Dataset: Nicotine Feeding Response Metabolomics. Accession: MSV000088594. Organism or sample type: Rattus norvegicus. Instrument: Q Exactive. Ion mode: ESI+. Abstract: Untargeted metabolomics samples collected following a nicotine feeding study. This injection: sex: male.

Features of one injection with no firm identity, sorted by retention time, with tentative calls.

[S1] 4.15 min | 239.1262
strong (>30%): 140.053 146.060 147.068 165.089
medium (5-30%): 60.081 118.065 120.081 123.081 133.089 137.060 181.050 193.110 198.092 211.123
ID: Low-mass fragments fit 120.081 C8H10N+, 118.065 C8H8N+, 60.081 C3H10N+. Formula: undetermined. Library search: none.

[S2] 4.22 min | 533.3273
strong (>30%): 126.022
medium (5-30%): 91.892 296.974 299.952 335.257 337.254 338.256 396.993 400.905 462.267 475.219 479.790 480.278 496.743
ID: [M+NH4]+ of C26H45NO7S; a weak lead is Taurocholic acid, CC(CCC(=O)NCCS(=O)(=O)O)C1CCC2C3C(O)CC4CC(O)CCC4(C)C3CC(O)C12C or something close to it. Likely class: Steroids and steroid derivatives. Estimated probability 0.51.
Peak assignments: 126.022: C2H8NO3S+ | 338.256: C16H36NO6+ | 462.267: C26H40NO4S+ | 480.278: C26H42NO5S+

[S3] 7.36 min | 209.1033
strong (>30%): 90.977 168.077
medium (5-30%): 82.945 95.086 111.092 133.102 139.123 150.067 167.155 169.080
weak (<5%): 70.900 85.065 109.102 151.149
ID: Ion formula probably C9H13N4O2+. This scan alone may not settle the call. Estimated probability 0.86.
Peak assignments: 85.065: C5H9O+ | 95.086: C7H11+ | 111.092: C6H11N2+ | 150.067: C7H8N3O+ | 168.077: C7H10N3O2+

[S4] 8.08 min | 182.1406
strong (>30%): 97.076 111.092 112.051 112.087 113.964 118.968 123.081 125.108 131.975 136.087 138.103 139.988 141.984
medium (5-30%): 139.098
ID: Low-mass fragments fit 139.098 C6H11N4+, 138.103 C7H12N3+, 136.087 C7H10N3+, 125.108 C7H13N2+, 123.081 C8H11O+, 112.087 C5H10N3+, 111.092 C6H11N2+, 97.076 C5H9N2+. Formula: undetermined. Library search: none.
